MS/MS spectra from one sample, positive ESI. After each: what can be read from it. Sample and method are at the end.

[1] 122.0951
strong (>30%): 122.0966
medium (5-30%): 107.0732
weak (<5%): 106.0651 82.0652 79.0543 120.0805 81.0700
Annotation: [M+H]+ of C8H11N; a weak lead is N,N-Dimethylaniline, CN(C)c1ccccc1 or something close to it. Class: Pyridines and derivatives. tR 1624 s.
Ranked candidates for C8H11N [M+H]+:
N,N-Dimethylaniline, CN(C)c1ccccc1, p=0.28
2,4,6-Trimethylpyridine, Cc1cc(C)nc(C)c1, p=0.05
something else, p=0.67
Fragment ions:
m/z 122.0966 C8H12N+ precursor
m/z 107.0732 C7H9N+•
m/z 106.0651 C7H8N+ (loss of CH4)
m/z 82.0652 C5H8N+ (loss of C3H4)
m/z 81.0700 C6H9+ (loss of C2H3N)
m/z 79.0543 C6H7+ (loss of C2H5N)

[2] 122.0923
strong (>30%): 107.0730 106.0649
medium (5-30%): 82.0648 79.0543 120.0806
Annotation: Unknown. tR 1627 s.

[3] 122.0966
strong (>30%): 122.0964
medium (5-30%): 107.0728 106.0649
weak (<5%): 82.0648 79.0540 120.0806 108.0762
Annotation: [M+H]+ of C8H11N; a weak lead is N,N-Dimethylaniline, CN(C)c1ccccc1 or something close to it. tR 1628 s.
Ranked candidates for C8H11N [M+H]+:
N,N-Dimethylaniline, CN(C)c1ccccc1, p=0.29
2,4,6-Trimethylpyridine, Cc1cc(C)nc(C)c1, p=0.05
something else, p=0.66
Fragment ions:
m/z 122.0964 C8H12N+ precursor
m/z 107.0728 C7H9N+•
m/z 106.0649 C7H8N+ (loss of CH4)
m/z 82.0648 C5H8N+ (loss of C3H4)
m/z 79.0540 C6H7+ (loss of C2H5N)

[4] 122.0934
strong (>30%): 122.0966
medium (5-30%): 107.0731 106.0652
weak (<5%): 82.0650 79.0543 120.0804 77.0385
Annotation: Ion C8H12N+, likely [M+H]+ of C8H11N; structure open. tR 1629 s.
Ranked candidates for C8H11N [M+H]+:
N,N-Dimethylaniline, CN(C)c1ccccc1, p=0.16
2,4,6-Trimethylpyridine, Cc1cc(C)nc(C)c1, p=0.06
2,4-Dimethylaniline, Cc1ccc(N)c(C)c1, p=0.04
3,5-Xylidine, Cc1cc(C)cc(N)c1, p=0.04
something else, p=0.70
Fragment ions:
m/z 122.0966 C8H12N+ precursor
m/z 107.0731 C7H9N+•
m/z 106.0652 C7H8N+ (loss of CH4)
m/z 82.0650 C5H8N+ (loss of C3H4)
m/z 79.0543 C6H7+ (loss of C2H5N)
m/z 77.0385 C6H5+ (loss of C2H7N)

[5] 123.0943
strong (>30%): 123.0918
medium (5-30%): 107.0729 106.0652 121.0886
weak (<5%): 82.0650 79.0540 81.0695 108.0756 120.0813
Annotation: Unassigned. tR 1630 s.

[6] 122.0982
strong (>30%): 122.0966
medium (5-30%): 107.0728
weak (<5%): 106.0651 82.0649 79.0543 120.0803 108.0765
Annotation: Low-mass fragments fit 106.0651 C7H8N+, 79.0543 C6H7+. tR 1631 s.

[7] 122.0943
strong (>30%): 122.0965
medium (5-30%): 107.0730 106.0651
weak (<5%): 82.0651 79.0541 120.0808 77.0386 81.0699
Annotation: Low-mass fragments fit 79.0541 C6H7+. tR 1632 s.

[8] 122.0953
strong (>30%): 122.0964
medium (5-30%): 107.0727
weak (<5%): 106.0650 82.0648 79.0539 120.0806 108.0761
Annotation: [M+H]+ of C8H11N; a weak lead is N,N-Dimethylaniline, CN(C)c1ccccc1 or something close to it. tR 1633 s.
Ranked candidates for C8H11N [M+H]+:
N,N-Dimethylaniline, CN(C)c1ccccc1, p=0.29
2,4,6-Trimethylpyridine, Cc1cc(C)nc(C)c1, p=0.05
something else, p=0.66
Fragment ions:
m/z 122.0964 C8H12N+ precursor
m/z 107.0727 C7H9N+•
m/z 106.0650 C7H8N+ (loss of CH4)
m/z 82.0648 C5H8N+ (loss of C3H4)
m/z 79.0539 C6H7+ (loss of C2H5N)

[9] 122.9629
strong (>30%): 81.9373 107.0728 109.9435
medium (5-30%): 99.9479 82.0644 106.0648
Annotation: Likely inorganic or metal-containing ion. tR 1642 s.

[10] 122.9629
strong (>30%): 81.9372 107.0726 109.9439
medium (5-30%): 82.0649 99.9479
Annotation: Likely inorganic or metal-containing ion. tR 1643 s.

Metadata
Species: Pseudomonas aeruginosa
MS platform: maXis
Study design: Pooled metabolite extracts of Pseudomonas aeruginosa PA14 were analysed by MS/MS, probably to build a spectral library. No comparison between conditions is designed.
Sample metadata: strain: PA14
Dataset: Pseudomonas aeruginosa pooled metabolite extracts
Keywords: Pseudomonas aeruginosa
